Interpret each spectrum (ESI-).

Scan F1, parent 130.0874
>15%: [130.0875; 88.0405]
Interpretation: Likely formula C6H13NO2 ([M-H]-, ion C6H12NO2-). A better scan would help confirm this. The spectrum may be mixed. Observed at 2.8 min. CE 20.
Peak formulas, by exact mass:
- 88.0405 C3H6NO2- loss of C3H6
- 130.0875 C6H12NO2- precursor

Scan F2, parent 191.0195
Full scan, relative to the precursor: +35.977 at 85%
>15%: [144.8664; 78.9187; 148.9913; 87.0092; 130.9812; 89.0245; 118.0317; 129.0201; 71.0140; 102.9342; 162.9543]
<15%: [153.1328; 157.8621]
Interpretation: Composition C6H7O7-; not identified further. A better scan would help confirm this. Much of the strong signal is not assigned to this ion. Observed at 2.8 min. CE 30.

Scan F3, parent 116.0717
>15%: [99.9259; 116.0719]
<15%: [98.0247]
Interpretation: Likely formula C5H11NO2 ([M-H]-, ion C5H10NO2-). Observed at 2.8 min. CE 30.

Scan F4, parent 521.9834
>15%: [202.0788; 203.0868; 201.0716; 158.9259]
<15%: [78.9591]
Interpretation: Composition C10H15N5O14P3-; not identified further. Observed at 2.8 min. CE 40.

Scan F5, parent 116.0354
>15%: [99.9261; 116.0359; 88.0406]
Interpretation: Likely formula C4H7NO3 ([M-H]-, ion C4H6NO3-). The spectrum may be mixed. Observed at 2.9 min. CE 40.

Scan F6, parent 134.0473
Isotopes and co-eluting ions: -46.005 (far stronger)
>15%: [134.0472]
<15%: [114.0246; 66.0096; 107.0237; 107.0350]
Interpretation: Composition C5H4N5-; not identified further. Observed at 2.8 min. CE 10.

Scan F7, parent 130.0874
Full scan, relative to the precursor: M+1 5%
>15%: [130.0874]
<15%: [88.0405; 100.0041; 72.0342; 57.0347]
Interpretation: Likely formula C6H13NO2 ([M-H]-, ion C6H12NO2-). Observed at 2.9 min. CE 20.
Peak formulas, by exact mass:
- 57.0347 C3H5O- loss of C3H7NO
- 88.0405 C3H6NO2- loss of C3H6
- 130.0874 C6H12NO2- precursor

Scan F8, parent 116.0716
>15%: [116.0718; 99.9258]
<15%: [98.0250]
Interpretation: Likely formula C5H11NO2 ([M-H]-, ion C5H10NO2-). The spectrum may be mixed. Observed at 2.7 min. CE 30.

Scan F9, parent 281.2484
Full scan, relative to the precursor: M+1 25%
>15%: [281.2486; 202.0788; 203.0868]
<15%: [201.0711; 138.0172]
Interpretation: Composition C18H33O2-; not identified further. Observed at 2.8 min. CE 40.

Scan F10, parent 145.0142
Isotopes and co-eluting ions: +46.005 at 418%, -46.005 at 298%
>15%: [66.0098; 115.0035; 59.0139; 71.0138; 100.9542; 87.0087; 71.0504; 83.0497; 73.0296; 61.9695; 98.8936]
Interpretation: Composition C5H5O5-; not identified further. Observed at 2.9 min. CE 40.
Peak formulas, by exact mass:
- 59.0139 C2H3O2- loss of C3H2O3
- 71.0138 C3H3O2- loss of C2H2O3
- 73.0296 C3H5O2- loss of C2O3
- 87.0087 C3H3O3- loss of C2H2O2
- 115.0035 C4H3O4- loss of CH2O

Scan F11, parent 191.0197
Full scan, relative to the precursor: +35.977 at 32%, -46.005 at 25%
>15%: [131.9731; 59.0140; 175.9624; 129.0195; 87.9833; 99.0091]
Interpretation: Composition C6H7O7-; not identified further. Much of the strong signal is not assigned to this ion. Observed at 2.9 min. CE 30.

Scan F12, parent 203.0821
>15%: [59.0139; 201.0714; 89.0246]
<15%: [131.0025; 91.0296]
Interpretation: Small ions: 59.0139 C2H3O2-. No formula scored well. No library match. The spectrum may be mixed. Observed at 2.8 min. CE 60.

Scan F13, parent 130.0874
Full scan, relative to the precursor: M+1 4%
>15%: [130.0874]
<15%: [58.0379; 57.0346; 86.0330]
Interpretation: Likely formula C6H13NO2 ([M-H]-, ion C6H12NO2-). Observed at 2.7 min. CE 20.

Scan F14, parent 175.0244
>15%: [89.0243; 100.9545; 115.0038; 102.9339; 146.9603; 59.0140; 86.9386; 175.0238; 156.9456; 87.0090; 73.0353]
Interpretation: Composition C6H7O6-; not identified further. The spectrum may be mixed. Observed at 2.8 min. CE 30.

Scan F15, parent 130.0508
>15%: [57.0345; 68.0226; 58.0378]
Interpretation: Composition C5H8NO3-; not identified further. Observed at 2.7 min. CE 40.

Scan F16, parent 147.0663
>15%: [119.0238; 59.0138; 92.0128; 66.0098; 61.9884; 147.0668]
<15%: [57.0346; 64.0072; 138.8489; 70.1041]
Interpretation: Composition C6H11O4-; not identified further. The spectrum may be mixed. Observed at 2.7 min. CE 30.

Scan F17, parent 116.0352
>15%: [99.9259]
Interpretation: Ion formula probably C4H6NO3-. Much of the strong signal is not assigned to this ion. The spectrum may be mixed. Observed at 2.7 min. CE 40.

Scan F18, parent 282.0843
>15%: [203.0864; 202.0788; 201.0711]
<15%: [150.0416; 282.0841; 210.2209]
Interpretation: Ion formula probably C10H12N5O5-. Much of the strong signal is not assigned to this ion. The spectrum may be mixed. Observed at 2.8 min. CE 20.

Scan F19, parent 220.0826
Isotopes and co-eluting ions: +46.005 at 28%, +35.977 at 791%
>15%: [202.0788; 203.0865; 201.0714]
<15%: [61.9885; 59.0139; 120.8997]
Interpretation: Ion formula probably C8H14NO6-. Another ion of the same compound would help confirm this. Much of the strong signal is not assigned to this ion. Observed at 2.7 min. CE 50.

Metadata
MS platform: Thermo Orbitrap Exploris 120
Run details: run type: pooled QC; material: Colon; chromatography: HILIC; Premier ZHILIC column (2.1 × 100 mm, 1.7 μm)
Study: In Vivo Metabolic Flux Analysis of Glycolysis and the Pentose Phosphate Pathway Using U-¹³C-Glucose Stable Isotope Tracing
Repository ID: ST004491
